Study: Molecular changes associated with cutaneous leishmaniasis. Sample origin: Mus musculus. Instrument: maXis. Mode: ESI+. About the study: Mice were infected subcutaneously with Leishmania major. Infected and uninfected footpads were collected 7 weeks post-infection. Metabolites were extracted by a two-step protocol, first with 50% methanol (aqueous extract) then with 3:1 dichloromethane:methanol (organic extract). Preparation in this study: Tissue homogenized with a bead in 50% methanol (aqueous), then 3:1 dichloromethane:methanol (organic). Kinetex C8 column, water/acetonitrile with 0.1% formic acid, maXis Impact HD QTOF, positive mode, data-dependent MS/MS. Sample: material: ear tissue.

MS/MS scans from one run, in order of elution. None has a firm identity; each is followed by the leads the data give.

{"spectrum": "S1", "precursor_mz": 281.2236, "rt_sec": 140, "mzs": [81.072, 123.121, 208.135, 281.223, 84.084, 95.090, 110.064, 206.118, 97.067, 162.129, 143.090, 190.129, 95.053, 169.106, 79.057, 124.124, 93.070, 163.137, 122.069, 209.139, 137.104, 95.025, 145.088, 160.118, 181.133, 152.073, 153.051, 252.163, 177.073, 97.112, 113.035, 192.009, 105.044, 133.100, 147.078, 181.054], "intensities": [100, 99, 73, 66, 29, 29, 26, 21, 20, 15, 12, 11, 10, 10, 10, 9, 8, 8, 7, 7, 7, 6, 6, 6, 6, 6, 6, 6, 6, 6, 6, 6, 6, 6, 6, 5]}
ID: Ion formula probably C16H29N2O2+. Some main peaks are unassigned, so the spectrum may be mixed.

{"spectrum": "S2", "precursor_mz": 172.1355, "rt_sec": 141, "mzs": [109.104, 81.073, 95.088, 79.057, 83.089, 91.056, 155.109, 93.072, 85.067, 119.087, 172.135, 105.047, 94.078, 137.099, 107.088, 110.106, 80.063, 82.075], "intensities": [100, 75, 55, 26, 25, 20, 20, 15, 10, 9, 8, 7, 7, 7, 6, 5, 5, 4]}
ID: Mass differences fit NH3 to 155.109, C3H9NO2 to 81.073.

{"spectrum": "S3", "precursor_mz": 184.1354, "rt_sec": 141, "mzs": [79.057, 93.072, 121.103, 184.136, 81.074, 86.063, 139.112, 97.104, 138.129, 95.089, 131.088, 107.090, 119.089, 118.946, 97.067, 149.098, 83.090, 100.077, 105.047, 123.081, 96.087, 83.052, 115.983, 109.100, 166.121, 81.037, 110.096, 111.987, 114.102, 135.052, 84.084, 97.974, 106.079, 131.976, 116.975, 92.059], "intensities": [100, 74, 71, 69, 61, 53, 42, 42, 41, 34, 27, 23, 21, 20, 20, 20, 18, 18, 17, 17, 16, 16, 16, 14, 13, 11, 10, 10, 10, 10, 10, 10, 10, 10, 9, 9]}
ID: Mass differences fit H2O + NH3 to 149.098, CH2O2 to 138.129, C3H9NO2 to 93.072. By mass alone: 138.129 C9H16N+, 121.103 C9H13+, 97.067 C6H9O+.

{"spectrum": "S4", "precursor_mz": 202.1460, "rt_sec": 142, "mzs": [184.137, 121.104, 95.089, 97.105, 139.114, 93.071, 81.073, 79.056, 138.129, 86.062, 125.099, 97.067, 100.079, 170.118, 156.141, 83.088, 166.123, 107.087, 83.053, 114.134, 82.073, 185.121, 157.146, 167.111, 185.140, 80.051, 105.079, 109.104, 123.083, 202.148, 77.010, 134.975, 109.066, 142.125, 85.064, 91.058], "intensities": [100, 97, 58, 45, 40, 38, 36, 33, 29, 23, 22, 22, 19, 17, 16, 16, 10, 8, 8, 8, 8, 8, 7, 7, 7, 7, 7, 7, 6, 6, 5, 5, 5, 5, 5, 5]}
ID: Ion formula probably C10H20NO3+. This ion alone may not settle the call. Some main peaks are unassigned, so the spectrum may be mixed.

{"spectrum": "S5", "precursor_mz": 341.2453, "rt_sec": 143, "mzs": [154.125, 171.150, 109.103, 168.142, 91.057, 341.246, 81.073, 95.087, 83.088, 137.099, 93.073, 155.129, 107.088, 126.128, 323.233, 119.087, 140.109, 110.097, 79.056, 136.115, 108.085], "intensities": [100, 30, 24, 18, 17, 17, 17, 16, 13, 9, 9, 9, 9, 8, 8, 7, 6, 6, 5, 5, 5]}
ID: Composition C18H33N2O4+; not identified further. A better scan would help confirm this. Some main peaks are unassigned, so the spectrum may be mixed.

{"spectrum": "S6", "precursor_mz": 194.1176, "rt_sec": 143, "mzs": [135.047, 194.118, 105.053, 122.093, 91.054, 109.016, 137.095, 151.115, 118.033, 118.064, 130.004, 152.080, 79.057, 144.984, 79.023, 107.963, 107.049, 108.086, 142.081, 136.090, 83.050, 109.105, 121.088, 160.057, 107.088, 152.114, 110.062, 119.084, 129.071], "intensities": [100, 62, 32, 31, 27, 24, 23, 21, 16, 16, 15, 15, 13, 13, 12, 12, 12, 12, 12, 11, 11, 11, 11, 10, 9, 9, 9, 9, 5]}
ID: Likely formula C11H15NO2 ([M+H]+, ion C11H16NO2+). Some main peaks are unassigned, so the spectrum may be mixed.

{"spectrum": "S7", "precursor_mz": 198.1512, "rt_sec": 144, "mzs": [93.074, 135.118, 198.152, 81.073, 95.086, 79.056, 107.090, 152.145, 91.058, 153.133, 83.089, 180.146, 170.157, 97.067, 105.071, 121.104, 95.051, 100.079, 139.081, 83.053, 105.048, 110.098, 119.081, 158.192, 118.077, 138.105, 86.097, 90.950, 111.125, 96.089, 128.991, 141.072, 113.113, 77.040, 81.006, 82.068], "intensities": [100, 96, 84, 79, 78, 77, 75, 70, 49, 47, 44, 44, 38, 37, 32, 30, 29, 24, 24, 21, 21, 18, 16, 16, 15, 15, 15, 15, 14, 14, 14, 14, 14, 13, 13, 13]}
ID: Mass differences fit CO to 170.157, CH2O2 to 152.145. By mass alone: 152.145 C10H18N+, 135.118 C10H15+, 95.086 C7H11+, 95.051 C6H7O+, 86.097 C5H12N+, 79.056 C6H7+.

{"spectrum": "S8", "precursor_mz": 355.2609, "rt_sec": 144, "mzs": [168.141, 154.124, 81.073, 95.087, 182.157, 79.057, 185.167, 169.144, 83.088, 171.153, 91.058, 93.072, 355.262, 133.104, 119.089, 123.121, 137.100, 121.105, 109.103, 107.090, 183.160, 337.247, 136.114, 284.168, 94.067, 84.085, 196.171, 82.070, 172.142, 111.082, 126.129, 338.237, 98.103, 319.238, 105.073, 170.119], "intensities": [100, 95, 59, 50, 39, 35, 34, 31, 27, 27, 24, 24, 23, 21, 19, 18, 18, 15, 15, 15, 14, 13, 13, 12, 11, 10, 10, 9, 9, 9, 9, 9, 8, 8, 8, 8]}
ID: By mass alone: 170.119 C9H16NO2+, 154.124 C9H16NO+, 126.129 C8H16N+, 111.082 C7H11O+, 109.103 C8H13+, 95.087 C7H11+.
